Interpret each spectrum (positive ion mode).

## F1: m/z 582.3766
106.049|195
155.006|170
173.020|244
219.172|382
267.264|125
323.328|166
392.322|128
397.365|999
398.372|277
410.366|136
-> Best ion formula, uncertain: C28H57NO9P+. Elutes at 7.7 min.

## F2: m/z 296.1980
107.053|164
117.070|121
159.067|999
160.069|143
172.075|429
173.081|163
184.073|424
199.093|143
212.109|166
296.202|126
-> Small ions: 117.070 C9H9+. Formula: undetermined. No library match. Elutes at 5.9 min.

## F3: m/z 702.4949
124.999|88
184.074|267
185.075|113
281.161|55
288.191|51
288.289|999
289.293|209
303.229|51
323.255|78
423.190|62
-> Best ion formula, uncertain: C41H68NO8+. Elutes at 5.4 min.
Peak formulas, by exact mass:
184.074 C9H12O4+•
281.161 C12H25O7+
288.289 C17H38NO2+

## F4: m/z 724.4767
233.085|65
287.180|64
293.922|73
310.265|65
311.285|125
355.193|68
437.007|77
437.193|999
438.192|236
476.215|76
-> Best ion formula, uncertain: C41H67NNaO8+. Another ion of the same compound would help confirm this. Elutes at 5.4 min.
Peak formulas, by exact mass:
287.180 C22H23+
437.193 C24H30NaO6+

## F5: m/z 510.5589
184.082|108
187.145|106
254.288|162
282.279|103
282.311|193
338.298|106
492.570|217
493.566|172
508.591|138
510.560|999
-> Best ion formula, uncertain: C34H72NO+. A better scan would help confirm this. Some main peaks are unassigned, so the spectrum may be mixed. Elutes at 8.4 min.

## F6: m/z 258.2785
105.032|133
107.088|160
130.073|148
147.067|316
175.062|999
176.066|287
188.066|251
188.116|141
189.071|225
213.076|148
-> Formula: undetermined. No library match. Elutes at 7.0 min.

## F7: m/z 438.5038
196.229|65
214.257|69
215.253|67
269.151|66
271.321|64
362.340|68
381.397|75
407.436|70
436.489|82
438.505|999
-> Best ion formula, uncertain: C30H64N+. Elutes at 9.9 min.

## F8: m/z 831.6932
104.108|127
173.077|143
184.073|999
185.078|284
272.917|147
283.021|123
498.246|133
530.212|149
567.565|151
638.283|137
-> Tentatively the lipid SM 42:0;O4 (C47H97N2O8P, [M+H-H2O]+). Elutes at 6.2 min.

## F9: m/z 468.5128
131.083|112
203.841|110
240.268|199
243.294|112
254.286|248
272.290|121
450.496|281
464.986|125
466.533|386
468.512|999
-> Best ion formula, uncertain: C31H66NO+. A better scan would help confirm this. Elutes at 10.0 min.

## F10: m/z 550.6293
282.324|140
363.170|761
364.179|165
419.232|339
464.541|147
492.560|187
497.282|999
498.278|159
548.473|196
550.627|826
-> Best ion formula, uncertain: C38H80N+. A better scan would help confirm this. Some main peaks are unassigned, so the spectrum may be mixed. Elutes at 9.7 min.

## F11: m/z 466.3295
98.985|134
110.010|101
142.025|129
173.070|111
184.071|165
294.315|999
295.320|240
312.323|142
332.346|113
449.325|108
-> Tentatively the lipid LPE O-18:1 (C23H48NO6P, [M+H]+). A better scan would help confirm this. Elutes at 7.1 min.
Peak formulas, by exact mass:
142.025 C2H9NO4P+
294.315 C20H40N+

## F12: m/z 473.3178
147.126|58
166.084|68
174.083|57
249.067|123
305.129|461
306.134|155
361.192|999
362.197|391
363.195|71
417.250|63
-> C29H46O3P+; most likely C29H45O3P as [M+H]+. No structure assigned. Likely class: Benzene and substituted derivatives. A better scan would help confirm this. Elutes at 9.0 min.
Ranked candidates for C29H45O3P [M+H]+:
0.22 CC(C)(C)c1ccc(OP(C)(=O)Oc2ccc(C(C)(C)C)cc2C(C)(C)C)c(C(C)(C)C)c1
0.12 bis(2,4-ditert-butylphenyl) methyl phosphite, COP(Oc1ccc(C(C)(C)C)cc1C(C)(C)C)Oc1ccc(C(C)(C)C)cc1C(C)(C)C
0.10 Cc1cc(C(C)(C)C)c(OP(O)Oc2ccc(C(C)(C)C)cc2C(C)(C)C)c(C(C)(C)C)c1
0.56 other
Peak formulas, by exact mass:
249.067 C13H14O3P+
305.129 C17H22O3P+
361.192 C21H30O3P+

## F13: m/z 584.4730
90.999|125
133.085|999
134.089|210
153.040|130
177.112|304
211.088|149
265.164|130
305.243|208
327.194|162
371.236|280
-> Best ion formula, uncertain: C30H66NO9+. A better scan would help confirm this. Elutes at 7.5 min.

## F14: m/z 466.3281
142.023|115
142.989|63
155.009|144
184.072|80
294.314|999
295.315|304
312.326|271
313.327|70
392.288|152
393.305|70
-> Tentatively the lipid LPE O-18:1 (C23H48NO6P, [M+H]+). A better scan would help confirm this. Elutes at 7.0 min.
Peak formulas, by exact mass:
142.989 C5H4O3P+
294.314 C20H40N+
312.326 C20H42NO+

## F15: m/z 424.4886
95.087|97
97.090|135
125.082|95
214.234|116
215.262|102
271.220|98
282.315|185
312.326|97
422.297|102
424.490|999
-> Best ion formula, uncertain: C29H62N+. Elutes at 10.2 min.

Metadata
Species named by the depositors: Pseudomonas aeruginosa group
Instrument: maXis
Sample: material: sputum culture in artificial CF medium; setting: pH 8; health: cystic fibrosis
Project: WinCF pH Experiments
